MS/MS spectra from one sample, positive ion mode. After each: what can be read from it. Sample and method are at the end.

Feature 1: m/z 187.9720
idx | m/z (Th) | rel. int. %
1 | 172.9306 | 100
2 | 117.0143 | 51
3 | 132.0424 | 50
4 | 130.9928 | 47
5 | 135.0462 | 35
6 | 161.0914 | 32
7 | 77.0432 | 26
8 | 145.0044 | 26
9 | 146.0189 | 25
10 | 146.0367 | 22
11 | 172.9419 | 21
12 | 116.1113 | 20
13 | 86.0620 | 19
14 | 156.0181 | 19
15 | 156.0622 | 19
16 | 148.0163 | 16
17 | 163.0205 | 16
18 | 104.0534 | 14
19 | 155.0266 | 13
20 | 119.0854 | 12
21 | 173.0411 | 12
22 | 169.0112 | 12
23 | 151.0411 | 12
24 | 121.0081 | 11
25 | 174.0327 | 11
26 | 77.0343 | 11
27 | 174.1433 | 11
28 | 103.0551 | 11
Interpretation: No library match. No confident formula. Elutes at 101 s.

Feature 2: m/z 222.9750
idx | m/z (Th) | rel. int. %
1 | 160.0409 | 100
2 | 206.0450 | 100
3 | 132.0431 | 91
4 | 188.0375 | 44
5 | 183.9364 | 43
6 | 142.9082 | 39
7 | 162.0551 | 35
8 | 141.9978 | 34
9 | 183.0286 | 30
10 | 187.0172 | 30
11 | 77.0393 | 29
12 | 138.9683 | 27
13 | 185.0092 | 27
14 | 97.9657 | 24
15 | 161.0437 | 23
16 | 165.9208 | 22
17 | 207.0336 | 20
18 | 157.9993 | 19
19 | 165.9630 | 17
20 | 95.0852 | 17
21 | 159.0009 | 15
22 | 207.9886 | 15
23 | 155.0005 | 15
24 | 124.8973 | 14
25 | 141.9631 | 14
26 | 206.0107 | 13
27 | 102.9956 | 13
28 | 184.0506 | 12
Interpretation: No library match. No confident formula. Elutes at 102 s.

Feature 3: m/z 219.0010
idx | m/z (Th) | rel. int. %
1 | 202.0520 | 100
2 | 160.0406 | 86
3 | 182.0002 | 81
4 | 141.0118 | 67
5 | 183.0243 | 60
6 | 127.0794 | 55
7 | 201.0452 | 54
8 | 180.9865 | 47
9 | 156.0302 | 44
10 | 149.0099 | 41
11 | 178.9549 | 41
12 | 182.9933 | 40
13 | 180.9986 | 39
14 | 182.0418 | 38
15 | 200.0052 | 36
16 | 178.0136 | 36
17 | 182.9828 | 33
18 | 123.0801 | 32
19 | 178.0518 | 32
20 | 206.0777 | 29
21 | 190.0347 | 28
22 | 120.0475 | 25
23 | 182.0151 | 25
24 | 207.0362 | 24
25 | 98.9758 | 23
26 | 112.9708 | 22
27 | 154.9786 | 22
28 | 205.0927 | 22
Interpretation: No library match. No confident formula. Losses from the precursor: HCl to 183.0243. Elutes at 102 s.

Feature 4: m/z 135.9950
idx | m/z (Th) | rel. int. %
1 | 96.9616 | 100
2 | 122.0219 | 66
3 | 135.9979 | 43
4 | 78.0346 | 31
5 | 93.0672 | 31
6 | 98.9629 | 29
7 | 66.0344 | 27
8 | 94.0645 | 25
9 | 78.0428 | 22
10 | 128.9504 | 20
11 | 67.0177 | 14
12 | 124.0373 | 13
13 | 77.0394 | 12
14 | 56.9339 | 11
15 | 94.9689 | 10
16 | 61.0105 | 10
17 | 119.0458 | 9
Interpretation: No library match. No confident formula. Elutes at 108 s.

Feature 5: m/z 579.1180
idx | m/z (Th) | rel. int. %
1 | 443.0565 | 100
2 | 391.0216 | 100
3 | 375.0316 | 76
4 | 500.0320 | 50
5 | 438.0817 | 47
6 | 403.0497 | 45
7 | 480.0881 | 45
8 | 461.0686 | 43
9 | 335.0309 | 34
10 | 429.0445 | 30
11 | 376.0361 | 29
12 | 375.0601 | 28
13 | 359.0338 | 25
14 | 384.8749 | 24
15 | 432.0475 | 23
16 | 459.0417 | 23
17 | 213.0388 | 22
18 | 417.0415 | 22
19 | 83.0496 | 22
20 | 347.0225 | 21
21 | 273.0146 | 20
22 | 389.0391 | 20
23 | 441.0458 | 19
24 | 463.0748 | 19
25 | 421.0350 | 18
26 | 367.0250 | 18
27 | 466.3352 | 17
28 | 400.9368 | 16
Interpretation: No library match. No confident formula. Low-mass fragments fit 83.0496 C5H7O+. Elutes at 109 s.

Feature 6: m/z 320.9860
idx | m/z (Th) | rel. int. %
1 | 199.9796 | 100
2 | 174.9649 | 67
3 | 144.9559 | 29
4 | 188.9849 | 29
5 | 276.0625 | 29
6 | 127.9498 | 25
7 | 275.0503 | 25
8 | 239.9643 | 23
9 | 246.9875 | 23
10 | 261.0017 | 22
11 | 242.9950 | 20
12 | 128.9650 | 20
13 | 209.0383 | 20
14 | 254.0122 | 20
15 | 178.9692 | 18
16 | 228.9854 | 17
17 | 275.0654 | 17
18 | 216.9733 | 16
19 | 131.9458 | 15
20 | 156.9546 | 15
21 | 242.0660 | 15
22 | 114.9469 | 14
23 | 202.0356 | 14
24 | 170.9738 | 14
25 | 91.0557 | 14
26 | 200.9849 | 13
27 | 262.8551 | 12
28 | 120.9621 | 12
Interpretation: Likely inorganic or metal-containing ion. Elutes at 113 s.

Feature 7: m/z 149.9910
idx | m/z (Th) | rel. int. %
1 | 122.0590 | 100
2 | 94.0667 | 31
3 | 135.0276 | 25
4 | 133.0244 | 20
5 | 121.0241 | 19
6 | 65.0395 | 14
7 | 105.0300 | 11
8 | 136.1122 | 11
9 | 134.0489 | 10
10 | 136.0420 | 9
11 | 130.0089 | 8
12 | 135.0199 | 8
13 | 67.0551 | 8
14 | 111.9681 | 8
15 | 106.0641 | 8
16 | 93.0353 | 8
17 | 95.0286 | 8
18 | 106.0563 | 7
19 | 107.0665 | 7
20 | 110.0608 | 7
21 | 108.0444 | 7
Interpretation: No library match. No confident formula. Elutes at 113 s.

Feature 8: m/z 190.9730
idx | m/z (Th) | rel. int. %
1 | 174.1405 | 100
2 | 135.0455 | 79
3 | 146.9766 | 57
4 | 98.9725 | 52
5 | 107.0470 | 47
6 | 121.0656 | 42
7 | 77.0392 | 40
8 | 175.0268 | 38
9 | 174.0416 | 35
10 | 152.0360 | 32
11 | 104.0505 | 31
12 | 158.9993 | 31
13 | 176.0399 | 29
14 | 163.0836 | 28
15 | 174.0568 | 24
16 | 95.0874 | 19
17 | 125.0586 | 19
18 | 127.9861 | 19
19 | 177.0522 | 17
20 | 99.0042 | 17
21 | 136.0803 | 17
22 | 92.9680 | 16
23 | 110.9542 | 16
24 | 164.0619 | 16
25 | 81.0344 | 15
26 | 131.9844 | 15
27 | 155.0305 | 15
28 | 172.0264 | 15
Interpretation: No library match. No confident formula. Elutes at 113 s.

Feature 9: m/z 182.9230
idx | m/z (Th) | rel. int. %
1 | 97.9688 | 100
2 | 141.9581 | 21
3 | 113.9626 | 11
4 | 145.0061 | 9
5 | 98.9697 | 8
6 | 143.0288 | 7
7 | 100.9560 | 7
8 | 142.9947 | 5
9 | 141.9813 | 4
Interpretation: Likely inorganic or metal-containing ion. Elutes at 116 s.

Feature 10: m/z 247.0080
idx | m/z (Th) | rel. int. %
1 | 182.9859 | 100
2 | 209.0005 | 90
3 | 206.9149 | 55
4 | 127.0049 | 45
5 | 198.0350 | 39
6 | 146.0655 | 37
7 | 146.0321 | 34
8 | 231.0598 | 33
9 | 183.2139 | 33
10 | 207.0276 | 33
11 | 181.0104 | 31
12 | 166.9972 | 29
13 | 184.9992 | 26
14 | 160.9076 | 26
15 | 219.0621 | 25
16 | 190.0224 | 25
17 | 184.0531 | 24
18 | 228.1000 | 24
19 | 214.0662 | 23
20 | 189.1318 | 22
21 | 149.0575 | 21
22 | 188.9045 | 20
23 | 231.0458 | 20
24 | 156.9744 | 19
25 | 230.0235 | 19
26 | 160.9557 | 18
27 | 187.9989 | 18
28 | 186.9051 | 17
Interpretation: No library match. No confident formula. Elutes at 117 s.

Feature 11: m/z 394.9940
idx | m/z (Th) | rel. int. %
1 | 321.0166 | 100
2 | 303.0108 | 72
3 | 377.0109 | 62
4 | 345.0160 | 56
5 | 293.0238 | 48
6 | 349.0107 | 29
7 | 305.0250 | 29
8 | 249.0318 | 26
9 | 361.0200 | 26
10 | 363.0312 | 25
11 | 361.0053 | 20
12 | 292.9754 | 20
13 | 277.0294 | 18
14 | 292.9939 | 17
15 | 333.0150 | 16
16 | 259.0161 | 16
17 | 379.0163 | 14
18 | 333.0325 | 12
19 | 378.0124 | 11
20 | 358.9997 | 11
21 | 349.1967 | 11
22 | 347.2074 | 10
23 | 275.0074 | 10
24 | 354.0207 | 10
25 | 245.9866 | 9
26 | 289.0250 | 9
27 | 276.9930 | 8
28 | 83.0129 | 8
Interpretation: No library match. No confident formula. Losses from the precursor: H2S to 361.0053. Low-mass fragments fit 83.0129 C4H3O2+. Elutes at 118 s.

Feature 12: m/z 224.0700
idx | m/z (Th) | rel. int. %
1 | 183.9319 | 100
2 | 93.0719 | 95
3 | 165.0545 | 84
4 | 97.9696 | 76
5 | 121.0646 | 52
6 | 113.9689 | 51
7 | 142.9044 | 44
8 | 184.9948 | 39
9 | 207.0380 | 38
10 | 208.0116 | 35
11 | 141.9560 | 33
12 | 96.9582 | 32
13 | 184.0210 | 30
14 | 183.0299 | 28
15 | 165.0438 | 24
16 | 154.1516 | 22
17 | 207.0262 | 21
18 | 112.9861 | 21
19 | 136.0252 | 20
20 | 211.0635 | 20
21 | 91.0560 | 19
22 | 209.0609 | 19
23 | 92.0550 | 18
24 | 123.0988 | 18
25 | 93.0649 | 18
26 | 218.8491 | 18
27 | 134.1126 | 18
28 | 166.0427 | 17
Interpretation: Likely inorganic or metal-containing ion. A better scan would help confirm this. Elutes at 120 s.

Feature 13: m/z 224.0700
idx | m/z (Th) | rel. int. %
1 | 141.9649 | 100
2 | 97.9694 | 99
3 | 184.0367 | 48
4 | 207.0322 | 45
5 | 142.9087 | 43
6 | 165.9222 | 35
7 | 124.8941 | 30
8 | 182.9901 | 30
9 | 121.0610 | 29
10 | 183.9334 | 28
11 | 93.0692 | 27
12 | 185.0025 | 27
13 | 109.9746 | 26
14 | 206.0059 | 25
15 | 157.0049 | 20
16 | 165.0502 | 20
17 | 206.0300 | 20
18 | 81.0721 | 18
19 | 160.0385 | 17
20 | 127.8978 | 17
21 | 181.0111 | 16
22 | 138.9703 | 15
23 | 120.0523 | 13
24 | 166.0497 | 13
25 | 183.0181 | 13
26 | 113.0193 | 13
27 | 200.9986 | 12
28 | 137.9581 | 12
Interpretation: Likely inorganic or metal-containing ion. A better scan would help confirm this. Elutes at 120 s.

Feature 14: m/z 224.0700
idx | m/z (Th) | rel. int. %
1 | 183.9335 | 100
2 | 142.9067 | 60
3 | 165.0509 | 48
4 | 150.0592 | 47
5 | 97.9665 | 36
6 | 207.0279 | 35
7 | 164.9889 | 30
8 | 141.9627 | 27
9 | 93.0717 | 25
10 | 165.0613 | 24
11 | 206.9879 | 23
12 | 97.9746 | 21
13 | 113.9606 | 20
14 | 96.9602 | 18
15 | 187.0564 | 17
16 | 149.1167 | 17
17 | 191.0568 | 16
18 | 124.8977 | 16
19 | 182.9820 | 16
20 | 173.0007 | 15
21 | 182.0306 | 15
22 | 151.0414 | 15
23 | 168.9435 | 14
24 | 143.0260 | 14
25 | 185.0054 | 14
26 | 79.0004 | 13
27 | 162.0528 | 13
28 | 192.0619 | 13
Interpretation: Likely inorganic or metal-containing ion. A better scan would help confirm this. Elutes at 120 s.

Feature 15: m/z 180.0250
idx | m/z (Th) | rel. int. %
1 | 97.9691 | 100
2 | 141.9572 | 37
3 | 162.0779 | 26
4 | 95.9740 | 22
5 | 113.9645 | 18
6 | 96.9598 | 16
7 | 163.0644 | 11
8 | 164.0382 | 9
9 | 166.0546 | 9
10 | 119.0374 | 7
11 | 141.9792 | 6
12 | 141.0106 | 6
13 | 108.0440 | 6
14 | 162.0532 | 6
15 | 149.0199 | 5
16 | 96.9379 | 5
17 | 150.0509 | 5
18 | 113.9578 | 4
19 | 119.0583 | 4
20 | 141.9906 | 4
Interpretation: Likely inorganic or metal-containing ion. Elutes at 123 s.

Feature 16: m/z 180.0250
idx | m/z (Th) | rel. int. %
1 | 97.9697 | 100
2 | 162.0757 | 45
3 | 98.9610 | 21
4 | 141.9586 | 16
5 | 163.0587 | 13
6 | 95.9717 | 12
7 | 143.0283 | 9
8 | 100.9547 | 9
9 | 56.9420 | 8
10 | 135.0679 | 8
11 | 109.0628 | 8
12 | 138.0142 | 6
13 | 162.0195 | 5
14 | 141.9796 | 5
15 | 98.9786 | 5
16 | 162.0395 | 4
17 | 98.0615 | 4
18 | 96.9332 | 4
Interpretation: Likely inorganic or metal-containing ion. Elutes at 123 s.

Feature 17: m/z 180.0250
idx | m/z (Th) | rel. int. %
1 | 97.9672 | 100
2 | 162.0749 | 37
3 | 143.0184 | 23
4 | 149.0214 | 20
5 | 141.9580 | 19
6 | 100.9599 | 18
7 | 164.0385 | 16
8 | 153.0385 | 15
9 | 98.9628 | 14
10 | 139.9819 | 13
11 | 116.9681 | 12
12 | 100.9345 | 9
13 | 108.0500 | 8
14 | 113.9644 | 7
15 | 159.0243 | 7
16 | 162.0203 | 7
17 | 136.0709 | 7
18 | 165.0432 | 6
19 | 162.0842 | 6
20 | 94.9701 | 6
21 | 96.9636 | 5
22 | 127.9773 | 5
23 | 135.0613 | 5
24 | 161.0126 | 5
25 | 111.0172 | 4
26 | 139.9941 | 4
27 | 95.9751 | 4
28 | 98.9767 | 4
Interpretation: Likely inorganic or metal-containing ion. A better scan would help confirm this. Elutes at 124 s.

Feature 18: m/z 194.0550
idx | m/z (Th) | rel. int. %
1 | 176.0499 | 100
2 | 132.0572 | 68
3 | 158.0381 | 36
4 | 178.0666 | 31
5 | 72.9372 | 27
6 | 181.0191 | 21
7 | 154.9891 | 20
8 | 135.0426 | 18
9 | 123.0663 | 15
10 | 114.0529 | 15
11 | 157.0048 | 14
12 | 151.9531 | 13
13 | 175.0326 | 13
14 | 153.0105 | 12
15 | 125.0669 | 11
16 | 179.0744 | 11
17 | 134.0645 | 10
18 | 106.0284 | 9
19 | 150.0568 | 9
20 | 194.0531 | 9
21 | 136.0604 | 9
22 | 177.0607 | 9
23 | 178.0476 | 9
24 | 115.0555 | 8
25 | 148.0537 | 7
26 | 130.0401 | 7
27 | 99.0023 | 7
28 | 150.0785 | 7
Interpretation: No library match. No confident formula. Low-mass fragments fit 130.0401 C7H4N3+. Elutes at 124 s.

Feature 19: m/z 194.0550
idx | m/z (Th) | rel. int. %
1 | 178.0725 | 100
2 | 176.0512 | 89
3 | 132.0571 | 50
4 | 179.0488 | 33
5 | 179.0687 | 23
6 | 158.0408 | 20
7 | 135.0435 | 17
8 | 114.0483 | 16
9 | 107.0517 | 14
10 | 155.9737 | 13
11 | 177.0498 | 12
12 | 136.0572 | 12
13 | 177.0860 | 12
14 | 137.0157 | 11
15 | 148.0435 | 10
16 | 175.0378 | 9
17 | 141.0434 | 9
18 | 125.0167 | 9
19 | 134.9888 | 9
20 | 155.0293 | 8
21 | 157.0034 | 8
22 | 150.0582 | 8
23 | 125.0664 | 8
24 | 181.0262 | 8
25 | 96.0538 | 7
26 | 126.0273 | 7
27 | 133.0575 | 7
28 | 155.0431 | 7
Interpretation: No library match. No confident formula. Elutes at 125 s.

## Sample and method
Species: Lecanicillium psalliotae
Instrument: Xevo TQ MS
Strain: H35
Medium: brown rice
Title: L psaliote H35 pure compared on three substrates
